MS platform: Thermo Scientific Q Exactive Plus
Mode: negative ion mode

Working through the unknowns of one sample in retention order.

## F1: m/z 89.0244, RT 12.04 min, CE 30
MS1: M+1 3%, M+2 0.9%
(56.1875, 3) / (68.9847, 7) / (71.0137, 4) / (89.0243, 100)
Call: Composition C3H5O3-; not identified further. A better scan would help confirm this.

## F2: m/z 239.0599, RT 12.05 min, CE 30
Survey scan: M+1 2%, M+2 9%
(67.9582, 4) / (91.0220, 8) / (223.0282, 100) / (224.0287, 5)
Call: Formula candidates: C8H15O6S- (78% of fragment height). If right, neutral C8H16O6S, [M-H]-. Assuming C8H15O6S-: fragments: 223.0282 C7H11O6S-, 91.0220 C3H7OS-. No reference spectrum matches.

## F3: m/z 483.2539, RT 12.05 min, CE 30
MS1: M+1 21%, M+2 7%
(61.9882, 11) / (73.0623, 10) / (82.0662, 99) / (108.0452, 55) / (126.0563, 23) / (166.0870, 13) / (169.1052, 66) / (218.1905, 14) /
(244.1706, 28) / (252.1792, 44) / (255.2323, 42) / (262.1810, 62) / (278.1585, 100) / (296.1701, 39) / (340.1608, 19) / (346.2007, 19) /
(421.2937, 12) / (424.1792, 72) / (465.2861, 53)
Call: Neutral losses: C3H9N to 424.1792. Formula: undetermined. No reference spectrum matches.

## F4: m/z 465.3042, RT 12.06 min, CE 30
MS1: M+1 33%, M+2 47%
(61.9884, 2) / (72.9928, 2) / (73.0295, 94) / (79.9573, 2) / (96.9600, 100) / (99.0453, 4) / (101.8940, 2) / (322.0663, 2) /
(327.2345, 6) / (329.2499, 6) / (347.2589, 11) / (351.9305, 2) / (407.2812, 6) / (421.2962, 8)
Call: Formula candidates: C27H45O4S- (58% of fragment height). If right, neutral C27H46O4S, [M-H]-. Assuming C27H45O4S-: assigned ions: 347.2589 C22H35O3-, 99.0453 C5H7O2-, 96.9600 HO4S-, 73.0295 C3H5O2-. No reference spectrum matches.

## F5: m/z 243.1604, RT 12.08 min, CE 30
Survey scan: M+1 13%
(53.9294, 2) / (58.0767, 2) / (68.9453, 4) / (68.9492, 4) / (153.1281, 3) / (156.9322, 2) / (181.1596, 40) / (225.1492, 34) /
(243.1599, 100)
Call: [M-H]- of C13H24O4; probably Brassylic acid, O=C(O)CCCCCCCCCCCC(=O)O or a near isomer. Likely class: Fatty Acyls. Confidence 0.84.
Candidates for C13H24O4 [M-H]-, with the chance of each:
  Brassylic acid, O=C(O)CCCCCCCCCCCC(=O)O: 0.84
  none of these: 0.16
Assigned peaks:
  153.1281 C10H17O- (loss of C3H6O3)
  181.1596 C12H21O- (loss of CH2O3)
  225.1492 C13H21O3- (loss of H2O)
  243.1599 precursor

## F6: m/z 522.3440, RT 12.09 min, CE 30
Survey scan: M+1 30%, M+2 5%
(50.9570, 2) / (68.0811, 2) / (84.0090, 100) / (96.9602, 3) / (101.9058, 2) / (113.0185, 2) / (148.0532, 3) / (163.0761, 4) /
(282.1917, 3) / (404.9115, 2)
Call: Formula candidates: C29H48NO7- (56% of fragment height). If right, neutral C29H49NO7, [M-H]-. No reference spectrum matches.

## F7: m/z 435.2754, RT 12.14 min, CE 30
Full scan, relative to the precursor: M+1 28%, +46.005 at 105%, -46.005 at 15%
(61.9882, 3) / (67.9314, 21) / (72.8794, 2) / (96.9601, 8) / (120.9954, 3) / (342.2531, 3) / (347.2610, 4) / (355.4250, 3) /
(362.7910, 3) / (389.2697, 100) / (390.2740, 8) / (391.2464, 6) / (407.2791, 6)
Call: Composition C25H39O6-; not identified further. Likely class: Steroids and steroid derivatives. A better scan would help confirm this. Confidence 0.96.
Assigned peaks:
  389.2697 C24H37O4- (loss of CH2O2)
  407.2791 C24H39O5- (loss of CO)

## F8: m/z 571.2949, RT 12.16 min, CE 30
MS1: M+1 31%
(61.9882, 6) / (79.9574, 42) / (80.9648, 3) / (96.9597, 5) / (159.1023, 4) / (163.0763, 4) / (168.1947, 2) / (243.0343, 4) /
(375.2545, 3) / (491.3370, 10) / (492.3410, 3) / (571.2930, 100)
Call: Tentative composition C29H47O9S-. This ion alone may not settle the call. Confidence 0.51.
Assigned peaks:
  80.9648 HO3S-
  96.9597 HO4S-
  159.1023 C8H15O3-
  163.0763 C10H11O2-
  375.2545 C23H35O4-
  491.3370 C29H47O6- (loss of SO3)
  571.2930 precursor

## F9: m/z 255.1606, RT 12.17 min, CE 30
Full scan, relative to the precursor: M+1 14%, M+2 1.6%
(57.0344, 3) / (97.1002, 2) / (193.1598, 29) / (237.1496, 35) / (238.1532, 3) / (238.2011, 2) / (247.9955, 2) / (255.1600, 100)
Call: Likely formula C14H24O4 ([M-H]-, ion C14H23O4-). Likely class: Fatty Acyls. Confidence 0.96.
Assigned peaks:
  57.0344 C3H5O-
  193.1598 C13H21O- (loss of CH2O3)
  237.1496 C14H21O3- (loss of H2O)
  255.1600 precursor

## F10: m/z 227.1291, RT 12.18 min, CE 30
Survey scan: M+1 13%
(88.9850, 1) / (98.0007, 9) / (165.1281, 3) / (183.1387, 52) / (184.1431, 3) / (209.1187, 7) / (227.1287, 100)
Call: Likely formula C12H20O4 ([M-H]-, ion C12H19O4-). Likely class: Fatty Acyls. Confidence 0.98.
Assigned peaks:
  98.0007 C4H2O3-•
  165.1281 C11H17O- (loss of CH2O3)
  183.1387 C11H19O2- (loss of CO2)
  209.1187 C12H17O3- (loss of H2O)
  227.1287 precursor

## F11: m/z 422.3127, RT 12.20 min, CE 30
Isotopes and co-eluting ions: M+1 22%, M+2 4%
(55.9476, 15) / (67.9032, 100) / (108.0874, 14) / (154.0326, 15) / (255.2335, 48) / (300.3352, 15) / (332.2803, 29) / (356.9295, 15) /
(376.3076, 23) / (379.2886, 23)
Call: Tentative composition C21H44NO7-. Much of the strong signal is not assigned to this ion.

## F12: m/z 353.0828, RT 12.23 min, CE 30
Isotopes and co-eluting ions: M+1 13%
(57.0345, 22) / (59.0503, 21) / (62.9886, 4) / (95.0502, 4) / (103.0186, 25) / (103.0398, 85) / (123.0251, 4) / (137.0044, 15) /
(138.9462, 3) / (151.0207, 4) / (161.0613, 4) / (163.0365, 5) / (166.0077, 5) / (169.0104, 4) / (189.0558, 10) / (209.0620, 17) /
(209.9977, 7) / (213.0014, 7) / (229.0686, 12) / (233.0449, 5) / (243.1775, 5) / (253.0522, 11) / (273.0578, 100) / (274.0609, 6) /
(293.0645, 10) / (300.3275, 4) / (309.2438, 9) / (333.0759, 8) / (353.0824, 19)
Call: Formula: undetermined. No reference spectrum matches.

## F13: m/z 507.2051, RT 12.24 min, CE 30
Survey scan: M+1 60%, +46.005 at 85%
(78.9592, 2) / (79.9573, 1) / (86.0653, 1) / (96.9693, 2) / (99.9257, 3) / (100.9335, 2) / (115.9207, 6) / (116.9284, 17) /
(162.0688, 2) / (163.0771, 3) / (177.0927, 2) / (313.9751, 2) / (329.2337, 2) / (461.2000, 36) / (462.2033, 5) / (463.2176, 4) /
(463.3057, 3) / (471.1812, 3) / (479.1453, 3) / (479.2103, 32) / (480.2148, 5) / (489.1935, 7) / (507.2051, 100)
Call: Neutral losses: H2O to 489.1935, CO to 479.2103, CH2O2 to 461.2000. Formula: undetermined. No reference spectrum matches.

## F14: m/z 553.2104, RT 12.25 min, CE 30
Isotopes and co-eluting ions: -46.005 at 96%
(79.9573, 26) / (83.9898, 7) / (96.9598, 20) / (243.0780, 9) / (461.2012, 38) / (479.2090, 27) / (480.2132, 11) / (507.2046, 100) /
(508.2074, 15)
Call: Neutral losses: CH2O2 to 507.2046, C2H2O3 to 479.2090. Formula: undetermined. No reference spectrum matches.

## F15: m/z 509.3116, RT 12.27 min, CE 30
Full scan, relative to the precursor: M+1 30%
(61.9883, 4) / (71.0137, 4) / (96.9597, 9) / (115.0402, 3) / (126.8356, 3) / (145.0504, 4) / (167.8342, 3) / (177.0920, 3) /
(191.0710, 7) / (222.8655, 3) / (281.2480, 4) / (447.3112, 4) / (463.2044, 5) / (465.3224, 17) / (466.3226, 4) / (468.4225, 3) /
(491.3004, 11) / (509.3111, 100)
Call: Tentative composition C28H45O8-. A better scan would help confirm this. Confidence 0.83.
Assigned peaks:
  71.0137 C3H3O2-
  115.0402 C5H7O3-
  145.0504 C6H9O4-
  177.0920 C11H13O2-
  191.0710 C11H11O3-
  281.2480 C18H33O2-
  447.3112 C27H43O5- (loss of CH2O3)
  465.3224 C27H45O6- (loss of CO2)
  491.3004 C28H43O7- (loss of H2O)
  509.3111 precursor

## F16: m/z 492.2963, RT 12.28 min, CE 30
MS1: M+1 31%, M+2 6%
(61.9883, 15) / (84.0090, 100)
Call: Tentative composition C27H42NO7-. This ion alone may not settle the call. Confidence 0.65.
Assigned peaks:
  84.0090 C3H2NO2-
